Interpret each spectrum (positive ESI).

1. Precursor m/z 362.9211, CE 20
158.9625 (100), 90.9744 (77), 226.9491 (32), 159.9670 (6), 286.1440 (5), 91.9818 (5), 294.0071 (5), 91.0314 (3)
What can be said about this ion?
Reads as salt cluster ion (C5H5O10Na6+). Observed at 21.1 min.

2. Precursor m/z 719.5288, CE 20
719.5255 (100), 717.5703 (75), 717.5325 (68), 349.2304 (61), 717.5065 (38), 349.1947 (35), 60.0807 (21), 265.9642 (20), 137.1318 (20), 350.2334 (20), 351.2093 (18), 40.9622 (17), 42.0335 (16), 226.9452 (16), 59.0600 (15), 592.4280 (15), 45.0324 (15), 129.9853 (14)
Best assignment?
Fragments with one fitting formula: 60.0807 C3H10N+, 59.0600 C2H7N2+, 45.0324 C2H5O+, 42.0335 C2H4N+. No formula scored well. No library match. Observed at 21.1 min.

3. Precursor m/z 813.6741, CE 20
184.0708 (100, C5H15NO4P+), 813.6693 (16), 185.0738 (8), 811.5929 (6), 784.7705 (5), 186.0729 (4), 719.6177 (3), 534.6557 (3), 770.1584 (3), 811.6542 (3), 69.0679 (3), 515.7753 (2), 124.9988 (2), 125.0675 (2), 675.6230 (2), 605.5364 (2), 166.0590 (2)
Annotation?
Likely the lipid SM 42:2;O2 (C47H93N2O6P, [M+H]+). Observed at 21.1 min.

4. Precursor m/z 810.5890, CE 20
184.0706 (100, C5H15NO4P+), 810.5877 (16, C46H85NO8P+ (precursor)), 808.5696 (8), 185.0743 (8), 186.0740 (3), 146.9787 (2), 626.5879 (2), 187.1088 (2)
Annotation?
C46H85NO8P+; most likely C46H84NO8P as [M+H]+. No structure assigned. This scan alone may not settle the call. Observed at 21.1 min.

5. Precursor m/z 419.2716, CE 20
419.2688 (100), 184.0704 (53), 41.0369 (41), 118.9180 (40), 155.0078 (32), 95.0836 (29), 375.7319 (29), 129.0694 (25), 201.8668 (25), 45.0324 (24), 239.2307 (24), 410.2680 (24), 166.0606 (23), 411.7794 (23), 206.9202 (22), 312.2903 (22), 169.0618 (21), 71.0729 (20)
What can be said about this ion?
Fragments with one fitting formula: 45.0324 C2H5O+, 41.0369 C3H5+. No formula scored well. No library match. The spectrum may be mixed. Observed at 21.2 min.

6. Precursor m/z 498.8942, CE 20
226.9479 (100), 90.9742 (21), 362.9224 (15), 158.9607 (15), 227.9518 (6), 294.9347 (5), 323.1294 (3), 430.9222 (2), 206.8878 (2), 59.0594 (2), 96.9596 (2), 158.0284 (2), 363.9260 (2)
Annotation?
Reads as inorganic or metal-containing ion. Observed at 21.1 min.

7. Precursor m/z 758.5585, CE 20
184.0711 (100, C5H15NO4P+), 758.5589 (24, C42H81NO8P+ (precursor)), 185.0751 (5), 124.9979 (3)
What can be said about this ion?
Likely the lipid PC 34:2 (C42H80NO8P, [M+H]+). This scan alone may not settle the call. Observed at 21.1 min.

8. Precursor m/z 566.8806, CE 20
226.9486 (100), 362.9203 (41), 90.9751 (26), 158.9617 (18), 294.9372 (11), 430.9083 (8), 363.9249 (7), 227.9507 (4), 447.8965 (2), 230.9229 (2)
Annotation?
Reads as inorganic or metal-containing ion. Observed at 21.1 min.

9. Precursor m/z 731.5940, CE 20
184.0711 (100, C5H15NO4P+), 731.5967 (18, C41H84N2O6P+ (precursor)), 729.5787 (9), 185.0723 (8), 124.9992 (6), 86.0942 (6, C5H12N+), 239.1089 (4), 166.0565 (4), 535.1933 (4), 359.8832 (3), 371.3478 (3), 71.0845 (3), 538.1803 (3), 204.0849 (3), 530.5236 (3), 437.2255 (3), 453.3541 (3), 216.8387 (2)
Annotation?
The ion is C41H84N2O6P+. This scan alone may not settle the call. Observed at 21.1 min.

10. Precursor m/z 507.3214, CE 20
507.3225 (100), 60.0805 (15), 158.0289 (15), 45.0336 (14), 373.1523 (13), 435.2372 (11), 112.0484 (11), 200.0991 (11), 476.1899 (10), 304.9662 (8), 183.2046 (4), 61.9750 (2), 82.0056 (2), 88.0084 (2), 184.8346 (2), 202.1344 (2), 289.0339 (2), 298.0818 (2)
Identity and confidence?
Fragments with one fitting formula: 112.0484 C4H6N3O+, 60.0805 C3H10N+, 45.0336 C2H5O+. No formula scored well. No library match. Observed at 21.1 min.

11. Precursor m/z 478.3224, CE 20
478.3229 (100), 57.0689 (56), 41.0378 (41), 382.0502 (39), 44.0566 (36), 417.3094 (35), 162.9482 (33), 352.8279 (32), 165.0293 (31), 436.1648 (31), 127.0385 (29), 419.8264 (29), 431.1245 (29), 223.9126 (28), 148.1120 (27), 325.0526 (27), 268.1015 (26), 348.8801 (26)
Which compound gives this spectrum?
Fragments with one fitting formula: 57.0689 C4H9+, 41.0378 C3H5+. No formula scored well. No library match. Observed at 21.1 min.

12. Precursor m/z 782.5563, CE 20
184.0706 (100, C5H15NO4P+), 782.5588 (42, C44H81NO8P+ (precursor)), 780.5379 (16), 146.9799 (14), 597.4807 (6), 599.4955 (4), 86.0934 (3), 577.5089 (3), 575.4899 (3), 55.0541 (2), 724.4926 (2), 239.2341 (2)
Annotation?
Ion formula probably C44H81NO8P+. Observed at 21.1 min.

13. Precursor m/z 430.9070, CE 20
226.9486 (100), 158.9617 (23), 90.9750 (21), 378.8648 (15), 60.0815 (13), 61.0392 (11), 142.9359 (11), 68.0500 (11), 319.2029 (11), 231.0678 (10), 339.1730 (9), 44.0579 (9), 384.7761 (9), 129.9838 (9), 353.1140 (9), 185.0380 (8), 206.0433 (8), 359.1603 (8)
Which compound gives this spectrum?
Fragments with one fitting formula: 68.0500 C4H6N+, 60.0815 C3H10N+. No formula scored well. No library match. Observed at 21.1 min.

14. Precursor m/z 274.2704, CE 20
274.2699 (100, C16H36NO2+ (precursor)), 42.0324 (44, C2H4N+), 43.0535 (30, C3H7+), 70.0662 (30, C4H8N+), 256.2582 (11), 120.0612 (6), 164.1182 (5), 193.8481 (5), 252.0760 (5)
What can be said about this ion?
Ion formula probably C16H36NO2+. This scan alone may not settle the call. Observed at 21.1 min.
Candidates, with the chance of each: Lauryldiethanolamine, CCCCCCCCCCCCN(CCO)CCO as [M+H]+: 21%; Palmitic acid, CCCCCCCCCCCCCCCC(=O)O as [M+NH4]+: 7%; not listed: 72%

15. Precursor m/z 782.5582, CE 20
184.0707 (100, C5H15NO4P+), 782.5579 (27, C44H81NO8P+ (precursor)), 185.0742 (7), 780.5453 (6), 146.9798 (5), 60.0817 (3), 577.4998 (3), 104.1035 (2), 597.4788 (2), 722.4706 (2), 98.9822 (2), 124.9971 (2), 188.9898 (2), 575.4935 (2)
Identity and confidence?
Ion formula probably C44H81NO8P+. Likely class: Glycerophospholipids. Observed at 21.1 min.

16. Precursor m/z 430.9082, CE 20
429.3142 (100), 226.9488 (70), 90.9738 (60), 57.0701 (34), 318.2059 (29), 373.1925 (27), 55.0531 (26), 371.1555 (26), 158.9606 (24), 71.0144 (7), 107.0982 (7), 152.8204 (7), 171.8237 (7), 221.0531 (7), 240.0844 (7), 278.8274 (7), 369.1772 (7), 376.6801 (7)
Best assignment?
Fragments with one fitting formula: 57.0701 C4H9+, 55.0531 C4H7+. No formula scored well. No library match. Observed at 21.1 min.

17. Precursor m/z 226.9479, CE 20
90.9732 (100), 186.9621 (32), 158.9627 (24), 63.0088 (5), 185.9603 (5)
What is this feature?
Reads as inorganic or metal-containing ion. Observed at 21.1 min.

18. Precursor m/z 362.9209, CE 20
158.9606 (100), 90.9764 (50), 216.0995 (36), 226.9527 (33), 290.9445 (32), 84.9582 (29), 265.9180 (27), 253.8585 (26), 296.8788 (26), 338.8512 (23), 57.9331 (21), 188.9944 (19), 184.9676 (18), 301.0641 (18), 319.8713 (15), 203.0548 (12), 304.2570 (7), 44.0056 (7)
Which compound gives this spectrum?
Reads as inorganic or metal-containing ion. Observed at 21.1 min.

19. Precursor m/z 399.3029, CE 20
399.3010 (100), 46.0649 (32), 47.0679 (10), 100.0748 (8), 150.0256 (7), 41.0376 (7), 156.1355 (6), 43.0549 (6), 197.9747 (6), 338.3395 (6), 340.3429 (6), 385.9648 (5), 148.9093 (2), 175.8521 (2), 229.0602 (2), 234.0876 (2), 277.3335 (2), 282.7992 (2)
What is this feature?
Fragments with one fitting formula: 46.0649 C2H8N+, 43.0549 C3H7+, 41.0376 C3H5+. No formula scored well. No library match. Observed at 21.1 min.

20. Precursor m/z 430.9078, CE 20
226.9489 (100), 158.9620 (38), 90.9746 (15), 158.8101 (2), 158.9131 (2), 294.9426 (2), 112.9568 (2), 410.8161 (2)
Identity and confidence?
Reads as inorganic or metal-containing ion. Observed at 21.1 min.

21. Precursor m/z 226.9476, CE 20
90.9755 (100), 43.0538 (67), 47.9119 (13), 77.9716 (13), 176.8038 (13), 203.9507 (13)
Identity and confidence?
Reads as inorganic or metal-containing ion. Observed at 21.1 min.

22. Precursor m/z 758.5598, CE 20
184.0709 (100, C5H15NO4P+), 758.5590 (25, C42H81NO8P+ (precursor)), 185.0739 (5), 124.9970 (5)
Best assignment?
Likely the lipid PC 34:2 (C42H80NO8P, [M+H]+). This scan alone may not settle the call. Observed at 21.1 min.

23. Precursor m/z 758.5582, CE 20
184.0700 (100), 758.5624 (25, C42H81NO8P+ (precursor)), 226.9473 (18), 124.9984 (10, C2H6O4P+), 228.9505 (9), 386.2138 (8), 724.0673 (8), 756.5621 (7), 223.1211 (6), 488.8681 (6), 69.0716 (6), 134.9977 (6), 371.1766 (6), 146.9782 (6), 362.9164 (6), 723.2391 (5), 518.3019 (5), 185.0758 (5)
Best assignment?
Ion formula probably C42H81NO8P+. Observed at 21.1 min.

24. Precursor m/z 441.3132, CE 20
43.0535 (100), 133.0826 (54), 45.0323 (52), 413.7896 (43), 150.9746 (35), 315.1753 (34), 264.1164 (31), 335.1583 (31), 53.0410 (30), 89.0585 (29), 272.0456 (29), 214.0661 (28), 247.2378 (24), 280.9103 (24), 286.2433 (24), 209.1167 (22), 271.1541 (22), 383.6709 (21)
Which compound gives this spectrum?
Fragments with one fitting formula: 89.0585 C4H9O2+, 45.0323 C2H5O+, 43.0535 C3H7+. Commonly read as 89.0585 (polyethylene glycol unit), though other structures fit. No formula scored well. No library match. Observed at 21.1 min.

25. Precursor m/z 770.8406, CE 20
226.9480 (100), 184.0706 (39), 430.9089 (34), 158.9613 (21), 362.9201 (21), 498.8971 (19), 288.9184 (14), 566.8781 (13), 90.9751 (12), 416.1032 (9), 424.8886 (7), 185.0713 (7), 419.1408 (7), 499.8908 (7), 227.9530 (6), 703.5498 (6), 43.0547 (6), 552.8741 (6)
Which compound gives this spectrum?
Reads as salt cluster ion (C11H7O18F6Na10+). This scan alone may not settle the call. Observed at 21.1 min.

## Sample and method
Species: Homo sapiens
Mass spectrometer: Bruker TIMS tof MS
Study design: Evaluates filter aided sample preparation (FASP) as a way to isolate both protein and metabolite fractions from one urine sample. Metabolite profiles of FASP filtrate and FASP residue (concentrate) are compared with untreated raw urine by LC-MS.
Material: urine
Extract: untreated raw urine
This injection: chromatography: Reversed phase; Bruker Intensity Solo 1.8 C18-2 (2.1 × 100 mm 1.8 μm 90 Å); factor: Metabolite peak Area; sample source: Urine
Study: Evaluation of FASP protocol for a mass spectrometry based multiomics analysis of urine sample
